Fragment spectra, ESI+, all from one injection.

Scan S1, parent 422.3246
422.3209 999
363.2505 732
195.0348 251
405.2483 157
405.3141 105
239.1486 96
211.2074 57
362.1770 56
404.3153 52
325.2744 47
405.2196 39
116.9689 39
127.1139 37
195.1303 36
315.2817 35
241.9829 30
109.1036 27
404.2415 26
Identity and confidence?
Ion formula probably C23H45NNaO4+. This scan alone may not settle the call. Estimated probability 0.73. RT 87 s.

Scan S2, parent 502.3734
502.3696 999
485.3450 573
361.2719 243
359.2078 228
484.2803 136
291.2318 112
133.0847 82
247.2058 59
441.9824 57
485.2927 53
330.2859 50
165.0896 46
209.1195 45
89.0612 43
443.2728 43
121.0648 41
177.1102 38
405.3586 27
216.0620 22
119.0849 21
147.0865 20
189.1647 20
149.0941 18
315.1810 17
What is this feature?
Tentatively CCCCCCCCCc1ccc(OCCOCCOCCOCCOCCOCCO)cc1 or a related isomer (C27H48O7, [M+NH4]+). Estimated probability 0.52. RT 88 s.
Possible structures for C27H48O7 [M+NH4]+ (probability): CCCCCCCCCc1ccc(OCCOCCOCCOCCOCCOCCO)cc1 (0.37) | CCCCCCC(C)(C)c1ccc(OCCOCCOCCOCCOCCOCCO)cc1 (0.05) | CCC(C)CCC(CC)c1ccc(OCCOCCOCCOCCOCCOCCO)cc1 (0.04) | CCCCCC(C)(CC)c1ccc(OCCOCCOCCOCCOCCOCCO)cc1 (0.03) | none of these (0.51)

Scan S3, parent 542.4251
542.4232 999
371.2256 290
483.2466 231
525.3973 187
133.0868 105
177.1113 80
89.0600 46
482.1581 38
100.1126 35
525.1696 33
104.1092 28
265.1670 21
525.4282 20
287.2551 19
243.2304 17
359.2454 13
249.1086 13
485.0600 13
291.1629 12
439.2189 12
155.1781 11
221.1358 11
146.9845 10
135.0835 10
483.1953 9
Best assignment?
Tentatively CCCCCCCCCCCOCCOCCOCCOCCOCCOCCOCCOCCO or a related isomer (C27H56O9, [M+NH4]+). Class: Organooxygen compounds. Estimated probability 0.58. RT 80 s.
Possible structures for C27H56O9 [M+NH4]+ (probability): CCCCCCCCCCCOCCOCCOCCOCCOCCOCCOCCOCCO (0.58) | none of these (0.42)

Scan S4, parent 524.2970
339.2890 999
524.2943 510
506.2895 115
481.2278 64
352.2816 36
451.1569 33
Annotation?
Neutral losses: H2O to 506.2895. Tentatively the lipid LPS 18:1 (C24H46NO9P, [M+H]+). Estimated probability 0.51. RT 78 s.

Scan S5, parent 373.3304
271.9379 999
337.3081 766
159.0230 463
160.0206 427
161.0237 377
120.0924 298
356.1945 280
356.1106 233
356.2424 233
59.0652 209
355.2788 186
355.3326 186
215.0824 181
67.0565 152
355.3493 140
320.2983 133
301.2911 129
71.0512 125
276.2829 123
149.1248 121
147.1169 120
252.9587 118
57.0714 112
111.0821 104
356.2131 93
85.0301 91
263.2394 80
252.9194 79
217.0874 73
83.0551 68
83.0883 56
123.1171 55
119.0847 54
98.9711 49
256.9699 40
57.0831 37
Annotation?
Small ions: 147.1169 C11H15+, 123.1171 C9H15+. No formula scored well. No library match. RT 77 s.

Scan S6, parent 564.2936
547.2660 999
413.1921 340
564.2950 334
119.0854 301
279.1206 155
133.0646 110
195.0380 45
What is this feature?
Ion formula probably C33H42NO7+. Estimated probability 0.57. RT 85 s.

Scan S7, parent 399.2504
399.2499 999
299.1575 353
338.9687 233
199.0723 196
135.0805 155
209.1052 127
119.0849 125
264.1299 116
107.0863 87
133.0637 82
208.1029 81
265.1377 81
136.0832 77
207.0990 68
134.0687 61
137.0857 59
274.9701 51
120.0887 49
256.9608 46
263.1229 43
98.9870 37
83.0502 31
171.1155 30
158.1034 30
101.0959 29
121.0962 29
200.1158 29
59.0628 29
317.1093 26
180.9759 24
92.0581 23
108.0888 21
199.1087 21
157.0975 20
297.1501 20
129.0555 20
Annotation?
Ion formula probably C18H40O7P+. This scan alone may not settle the call. RT 74 s.

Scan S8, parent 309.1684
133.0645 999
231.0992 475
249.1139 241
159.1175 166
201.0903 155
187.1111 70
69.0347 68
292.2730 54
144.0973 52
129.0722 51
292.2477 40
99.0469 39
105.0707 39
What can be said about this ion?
C17H25O5+; most likely C17H24O5 as [M+H]+. No structure assigned. This scan alone may not settle the call. Estimated probability 0.79. RT 76 s.

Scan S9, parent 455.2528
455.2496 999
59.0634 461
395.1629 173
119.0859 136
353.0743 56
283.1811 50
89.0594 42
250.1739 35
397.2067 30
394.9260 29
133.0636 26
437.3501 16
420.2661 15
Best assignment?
Small ions: 119.0859 C9H11+, 89.0594 C4H9O2+. No formula scored well. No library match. RT 80 s.

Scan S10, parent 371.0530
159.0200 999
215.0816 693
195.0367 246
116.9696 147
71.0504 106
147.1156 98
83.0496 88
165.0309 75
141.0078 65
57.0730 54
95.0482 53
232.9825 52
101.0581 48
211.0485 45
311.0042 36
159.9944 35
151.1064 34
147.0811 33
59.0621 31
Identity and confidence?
Reads as metal adduct ion. This scan alone may not settle the call. Estimated probability 0.72. RT 77 s.

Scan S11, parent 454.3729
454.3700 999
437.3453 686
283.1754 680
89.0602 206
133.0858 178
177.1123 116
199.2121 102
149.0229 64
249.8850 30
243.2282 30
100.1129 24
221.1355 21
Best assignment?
Tentatively CCCCCCCCCCCOCCOCCOCCOCCOCCOCCO or a related isomer (C23H48O7, [M+NH4]+). Class: Organooxygen compounds. Estimated probability 0.50. RT 87 s.
Possible structures for C23H48O7 [M+NH4]+ (probability): CCCCCCCCCCCOCCOCCOCCOCCOCCOCCO (0.39) | CCCCCCCCCC(C)OCCOCCOCCOCCOCCOCCO (in silico) (0.03) | none of these (0.58)

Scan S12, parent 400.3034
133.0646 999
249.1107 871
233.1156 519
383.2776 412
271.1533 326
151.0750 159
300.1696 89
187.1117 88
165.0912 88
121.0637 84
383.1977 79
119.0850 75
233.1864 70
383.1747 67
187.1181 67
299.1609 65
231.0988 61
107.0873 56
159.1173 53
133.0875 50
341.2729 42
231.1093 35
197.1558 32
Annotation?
Neutral losses: NH3 to 383.2776. Small ions: 159.1173 C12H15+, 119.0850 C9H11+. No formula scored well. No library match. RT 77 s.

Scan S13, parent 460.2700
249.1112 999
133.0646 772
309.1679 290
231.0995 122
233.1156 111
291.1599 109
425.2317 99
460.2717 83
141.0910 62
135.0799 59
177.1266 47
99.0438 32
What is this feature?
C26H38NO6+; most likely C26H34O6 as [M+NH4]+. No structure assigned. Estimated probability 0.82. RT 80 s.

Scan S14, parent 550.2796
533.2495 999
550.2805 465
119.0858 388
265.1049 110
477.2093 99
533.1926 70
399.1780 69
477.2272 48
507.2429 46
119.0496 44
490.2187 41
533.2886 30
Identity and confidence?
Ion formula probably C32H40NO7+. Estimated probability 0.58. RT 78 s.

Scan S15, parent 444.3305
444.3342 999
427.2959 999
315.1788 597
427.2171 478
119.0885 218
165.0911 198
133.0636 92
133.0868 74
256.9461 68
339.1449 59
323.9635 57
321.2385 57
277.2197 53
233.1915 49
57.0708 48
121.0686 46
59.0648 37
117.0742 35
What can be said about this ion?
The ion is C24H46NO6+. This scan alone may not settle the call. RT 77 s.

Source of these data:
Run details: method: positive ion mode; run type: pooled QC
Study: Metabolomics Workbench ST000667 - GNPS - Diabetic Microvascular Plasma/Tissue Comparison
Repository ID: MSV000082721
